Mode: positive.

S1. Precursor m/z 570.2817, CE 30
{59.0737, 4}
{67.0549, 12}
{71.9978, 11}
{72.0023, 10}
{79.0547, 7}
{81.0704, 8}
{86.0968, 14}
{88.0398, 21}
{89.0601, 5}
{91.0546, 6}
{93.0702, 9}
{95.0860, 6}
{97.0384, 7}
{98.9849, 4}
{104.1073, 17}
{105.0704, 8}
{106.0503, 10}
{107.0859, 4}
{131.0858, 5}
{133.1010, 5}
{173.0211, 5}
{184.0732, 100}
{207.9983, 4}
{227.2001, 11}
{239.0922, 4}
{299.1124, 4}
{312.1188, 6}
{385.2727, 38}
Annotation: A weak lead: LPS 22:6, C28H44NO9P, [M+H]+. Eluted at 516 s.
Annotated peaks: 184.0732 C5H15NO4P+; 173.0211 C3H10O6P+; 133.1010 C10H13+; 131.0858 C10H11+; 107.0859 C8H11+; 106.0503 C3H8NO3+; 105.0704 C8H9+; 104.1073 C5H14NO+; 98.9849 H4O4P+; 95.0860 C7H11+; 93.0702 C7H9+; 91.0546 C7H7+; 89.0601 C4H9O2+; 88.0398 C3H6NO2+; 86.0968 C5H12N+; 81.0704 C6H9+; 79.0547 C6H7+; 67.0549 C5H7+

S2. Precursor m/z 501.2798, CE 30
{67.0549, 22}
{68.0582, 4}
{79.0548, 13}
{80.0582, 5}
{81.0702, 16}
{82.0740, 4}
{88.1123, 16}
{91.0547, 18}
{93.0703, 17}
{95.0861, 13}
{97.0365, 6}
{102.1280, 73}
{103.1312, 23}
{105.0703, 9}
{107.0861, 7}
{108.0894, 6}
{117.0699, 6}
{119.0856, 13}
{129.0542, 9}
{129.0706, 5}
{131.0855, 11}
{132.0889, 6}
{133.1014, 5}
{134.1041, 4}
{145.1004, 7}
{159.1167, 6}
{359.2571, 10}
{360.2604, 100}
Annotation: Ion formula C25H43NO7P+; adduct and structure open. Class: Glycerophospholipids. What was isolated is the M+1 isotope of that ion. Eluted at 519 s.

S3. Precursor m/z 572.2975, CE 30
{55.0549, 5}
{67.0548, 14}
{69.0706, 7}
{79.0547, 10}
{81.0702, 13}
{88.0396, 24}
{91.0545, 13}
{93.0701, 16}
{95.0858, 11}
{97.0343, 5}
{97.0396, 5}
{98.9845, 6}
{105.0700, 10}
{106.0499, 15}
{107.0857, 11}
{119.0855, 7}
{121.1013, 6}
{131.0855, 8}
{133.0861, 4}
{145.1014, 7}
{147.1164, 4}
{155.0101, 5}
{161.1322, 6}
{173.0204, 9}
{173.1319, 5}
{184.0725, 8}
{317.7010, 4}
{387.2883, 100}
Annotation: By mass alone: 145.1014 C11H13+, 131.0855 C10H11+, 121.1013 C9H13+, 119.0855 C9H11+, 107.0857 C8H11+, 106.0499 C3H8NO3+, 105.0700 C8H9+, 95.0858 C7H11+, 93.0701 C7H9+, 91.0545 C7H7+, 88.0396 C3H6NO2+, 81.0702 C6H9+, 79.0547 C6H7+, 67.0548 C5H7+. Eluted at 520 s.

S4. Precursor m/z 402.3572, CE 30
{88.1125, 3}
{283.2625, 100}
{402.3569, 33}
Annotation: Best ion formula, uncertain: C23H48NO4+. A better scan would help confirm this. Eluted at 522 s.

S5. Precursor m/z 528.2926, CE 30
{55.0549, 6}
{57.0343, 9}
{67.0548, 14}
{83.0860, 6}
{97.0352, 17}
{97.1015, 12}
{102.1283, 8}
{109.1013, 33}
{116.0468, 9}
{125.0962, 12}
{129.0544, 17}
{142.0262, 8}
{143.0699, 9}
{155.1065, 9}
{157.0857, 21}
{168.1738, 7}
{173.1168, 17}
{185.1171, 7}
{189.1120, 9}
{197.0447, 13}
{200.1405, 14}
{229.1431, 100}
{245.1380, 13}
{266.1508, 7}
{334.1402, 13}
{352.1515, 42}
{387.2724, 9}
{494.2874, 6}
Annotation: Best ion formula, uncertain: C23H47NO10P+. Eluted at 528 s.
Annotated peaks: 229.1431 C12H21O4+; 197.0447 C9H9O5+; 189.1120 C9H17O4+; 185.1171 C10H17O3+; 173.1168 C9H17O3+; 157.0857 C8H13O3+; 155.1065 C9H15O2+; 143.0699 C7H11O3+; 142.0262 C2H9NO4P+; 129.0544 C6H9O3+; 125.0962 C8H13O+; 109.1013 C8H13+; 102.1283 C6H16N+; 97.1015 C7H13+; 83.0860 C6H11+; 67.0548 C5H7+; 57.0343 C3H5O+; 55.0549 C4H7+

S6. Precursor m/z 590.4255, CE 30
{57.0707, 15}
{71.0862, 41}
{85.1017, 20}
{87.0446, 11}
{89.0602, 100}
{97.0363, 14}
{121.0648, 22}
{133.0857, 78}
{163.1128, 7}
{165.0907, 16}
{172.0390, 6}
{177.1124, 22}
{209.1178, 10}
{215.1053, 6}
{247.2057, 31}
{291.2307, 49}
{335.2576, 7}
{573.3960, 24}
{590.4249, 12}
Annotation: [M+NH4]+ of C31H56O9; a weak lead is CCCCCCCCCc1ccc(OCCOCCOCCOCCOCCOCCOCCOCCO)cc1 or something close to it. Class: Phenol ethers. Eluted at 528 s.
Annotated peaks: 590.4249 precursor; 247.2057 C17H27O+; 209.1178 C12H17O3+; 172.0390 C10H6NO2+; 165.0907 C10H13O2+; 163.1128 C11H15O+; 121.0648 C8H9O+; 87.0446 C4H7O2+; 85.1017 C6H13+; 71.0862 C5H11+; 57.0707 C4H9+
Ranked candidates for C31H56O9 [M+NH4]+: 42% CCCCCCCCCc1ccc(OCCOCCOCCOCCOCCOCCOCCOCCO)cc1; 7% CCCCCCC(C)(C)c1ccc(OCCOCCOCCOCCOCCOCCOCCOCCO)cc1; 3% CCC(C)CCC(CC)c1ccc(OCCOCCOCCOCCOCCOCCOCCOCCO)cc1; 48% something else

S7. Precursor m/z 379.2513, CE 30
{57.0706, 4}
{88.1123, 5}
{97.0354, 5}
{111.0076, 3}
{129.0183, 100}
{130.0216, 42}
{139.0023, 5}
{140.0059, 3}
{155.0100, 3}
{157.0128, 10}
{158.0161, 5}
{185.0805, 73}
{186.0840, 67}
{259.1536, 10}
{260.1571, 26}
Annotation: Tentatively Tributyl citrate, CCCCOC(=O)CC(O)(CC(=O)OCCCC)C(=O)OCCCC (C18H32O7, [M+NH4]+). Class: Carboxylic acids and derivatives. What was isolated is the M+1 isotope of that ion. Eluted at 529 s.

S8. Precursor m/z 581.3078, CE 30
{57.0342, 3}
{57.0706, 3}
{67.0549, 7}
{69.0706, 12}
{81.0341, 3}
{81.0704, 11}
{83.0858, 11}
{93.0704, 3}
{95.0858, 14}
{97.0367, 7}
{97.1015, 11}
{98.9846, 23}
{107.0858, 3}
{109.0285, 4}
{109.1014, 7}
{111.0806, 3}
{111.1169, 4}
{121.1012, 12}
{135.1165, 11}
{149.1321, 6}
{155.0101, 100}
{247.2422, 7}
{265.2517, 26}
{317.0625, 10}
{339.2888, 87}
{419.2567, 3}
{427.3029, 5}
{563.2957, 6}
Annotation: A weak lead: LPI 18:1, C27H51O12P, [M+H-H2O]+. Eluted at 529 s.
Annotated peaks: 247.2422 C18H31+; 155.0101 C3H8O5P+; 149.1321 C11H17+; 135.1165 C10H15+; 121.1012 C9H13+; 109.1014 C8H13+; 109.0285 C6H5O2+; 98.9846 H4O4P+; 97.1015 C7H13+; 95.0858 C7H11+; 83.0858 C6H11+; 81.0704 C6H9+; 69.0706 C5H9+; 67.0549 C5H7+

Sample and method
Organism or sample type: Mus musculus
Acquired on: Thermo Q Exactive Plus Orbitrap
Time: 48 hours after transfection
Method: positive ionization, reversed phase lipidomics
Strain: N2A Piezo1 knockout cell line
Material: Neuro2A cells
Sample metadata: chromatography: Reversed phase; Agilent InfinityLab Poroshell 120 EC-C18 (100 x 3mm,2.7um)
Project: Analysis of lipid profiles of N2A-Pz1-KO cells expressing tdTOMATO-vector (mock), TMEM120A, or TMEM120B
Repository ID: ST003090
